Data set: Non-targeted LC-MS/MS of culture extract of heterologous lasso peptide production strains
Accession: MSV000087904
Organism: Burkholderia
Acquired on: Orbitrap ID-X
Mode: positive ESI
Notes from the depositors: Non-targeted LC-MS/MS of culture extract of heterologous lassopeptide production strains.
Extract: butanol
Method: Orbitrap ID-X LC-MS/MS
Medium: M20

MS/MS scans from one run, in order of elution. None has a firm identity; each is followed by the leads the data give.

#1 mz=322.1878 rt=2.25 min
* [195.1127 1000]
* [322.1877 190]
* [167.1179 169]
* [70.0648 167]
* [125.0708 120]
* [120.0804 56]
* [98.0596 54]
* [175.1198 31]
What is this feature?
Ion C15H24N5O3+, likely [M+H]+ of C15H23N5O3; structure open. Confidence 0.87.
Peaks: 70.0648: C4H8N+ | 98.0596: C5H8NO+ | 120.0804: C8H10N+ | 125.0708: C6H9N2O+ | 167.1179: C9H15N2O+ | 195.1127: C10H15N2O2+ | 322.1877: precursor

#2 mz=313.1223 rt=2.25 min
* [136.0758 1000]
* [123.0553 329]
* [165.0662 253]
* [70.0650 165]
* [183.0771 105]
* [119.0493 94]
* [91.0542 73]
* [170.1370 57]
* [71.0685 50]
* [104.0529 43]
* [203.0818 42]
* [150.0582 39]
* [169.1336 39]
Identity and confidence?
[M+H]+ of C14H20N2O4S; a weak lead is Tyr-Met, CSCCC(NC(=O)C(N)Cc1ccc(O)cc1)C(=O)O or something close to it. Confidence 0.59.
Peaks: 70.0650: C4H8N+ | 91.0542: C7H7+ | 104.0529: C4H10NS+ | 119.0493: C8H7O+ | 123.0553: C6H7N2O+ | 136.0758: C8H10NO+ | 165.0662: C8H9N2O2+ | 183.0771: C8H11N2O3+ | 203.0818: C11H11N2O2+
Possible structures for C14H20N2O4S [M+H]+ (probability): Tyr-Met, CSCCC(NC(=O)C(N)Cc1ccc(O)cc1)C(=O)O (59%) | something else (41%)

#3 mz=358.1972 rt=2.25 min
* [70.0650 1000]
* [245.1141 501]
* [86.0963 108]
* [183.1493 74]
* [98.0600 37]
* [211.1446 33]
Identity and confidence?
[M+H]+ of C16H27N3O6; a weak lead is Ile-Pro-Glu, CCC(C)C(N)C(=O)N1CCCC1C(=O)NC(CCC(=O)O)C(=O)O or something close to it. Confidence 0.53.
Peaks: 70.0650: C4H8N+ | 86.0963: C5H12N+ | 183.1493: C10H19N2O+ | 245.1141: C10H17N2O5+
Possible structures for C16H27N3O6 [M+H]+ (probability): Ile-Pro-Glu, CCC(C)C(N)C(=O)N1CCCC1C(=O)NC(CCC(=O)O)C(=O)O (13%) | Leu-Pro-Glu, CC(C)CC(N)C(=O)N1CCCC1C(=O)NC(CCC(=O)O)C(=O)O (10%) | something else (77%)

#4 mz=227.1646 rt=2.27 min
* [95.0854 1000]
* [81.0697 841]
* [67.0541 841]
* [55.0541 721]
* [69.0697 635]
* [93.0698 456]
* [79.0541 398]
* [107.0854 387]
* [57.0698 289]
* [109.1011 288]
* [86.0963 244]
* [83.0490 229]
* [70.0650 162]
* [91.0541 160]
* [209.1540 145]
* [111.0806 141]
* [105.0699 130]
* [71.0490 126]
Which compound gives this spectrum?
Neutral losses: H2O to 209.1540. Fragments with one fitting formula: 111.0806 C7H11O+, 109.1011 C8H13+, 107.0854 C8H11+, 95.0854 C7H11+, 93.0698 C7H9+, 83.0490 C5H7O+, 81.0697 C6H9+, 79.0541 C6H7+, 71.0490 C4H7O+, 69.0697 C5H9+, 67.0541 C5H7+, 57.0698 C4H9+, 55.0541 C4H7+.

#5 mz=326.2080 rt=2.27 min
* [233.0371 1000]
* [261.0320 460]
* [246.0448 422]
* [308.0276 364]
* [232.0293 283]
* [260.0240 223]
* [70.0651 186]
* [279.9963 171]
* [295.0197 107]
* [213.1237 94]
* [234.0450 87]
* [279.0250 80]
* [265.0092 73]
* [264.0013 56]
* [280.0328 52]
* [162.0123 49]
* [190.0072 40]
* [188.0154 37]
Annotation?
Composition C16H28N3O4+; not identified further. This scan alone may not settle the call. Some main peaks are unassigned, so the spectrum may be mixed.

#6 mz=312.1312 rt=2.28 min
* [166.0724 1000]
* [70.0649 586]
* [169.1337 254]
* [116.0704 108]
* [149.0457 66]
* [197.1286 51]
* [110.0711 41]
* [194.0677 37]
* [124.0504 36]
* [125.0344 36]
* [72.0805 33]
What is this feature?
Ion formula probably C12H18N5O5+. Confidence 0.51.
Peaks: 70.0649: C4H8N+ | 110.0711: C5H8N3+ | 116.0704: C5H10NO2+ | 149.0457: C6H5N4O+ | 166.0724: C6H8N5O+ | 169.1337: C9H17N2O+ | 197.1286: C10H17N2O2+

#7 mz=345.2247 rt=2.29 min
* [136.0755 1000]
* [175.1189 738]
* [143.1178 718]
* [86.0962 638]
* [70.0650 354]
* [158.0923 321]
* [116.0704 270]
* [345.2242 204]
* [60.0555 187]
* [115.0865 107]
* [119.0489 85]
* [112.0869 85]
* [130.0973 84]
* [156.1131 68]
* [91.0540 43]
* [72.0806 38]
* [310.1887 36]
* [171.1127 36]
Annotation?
[M+H]+ of C14H28N6O4; a weak lead is Gly-Ile-Arg, CCC(C)C(NC(=O)CN)C(=O)NC(CCCN=C(N)N)C(=O)O or something close to it. Class: Polypeptides. Confidence 0.51.
Peaks: 70.0650: C4H8N+ | 86.0962: C5H12N+ | 91.0540: C7H7+ | 112.0869: C5H10N3+ | 115.0865: C5H11N2O+ | 116.0704: C5H10NO2+ | 119.0489: C8H7O+ | 130.0973: C5H12N3O+ | 136.0755: C8H10NO+ | 143.1178: C7H15N2O+ | 156.1131: C7H14N3O+ | 158.0923: C6H12N3O2+ | 175.1189: C6H15N4O2+ | 345.2242: precursor

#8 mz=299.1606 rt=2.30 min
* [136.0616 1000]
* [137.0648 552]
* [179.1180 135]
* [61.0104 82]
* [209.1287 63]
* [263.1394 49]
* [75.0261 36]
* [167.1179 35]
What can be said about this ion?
Ion formula probably C14H23N2O5+. This scan alone may not settle the call.
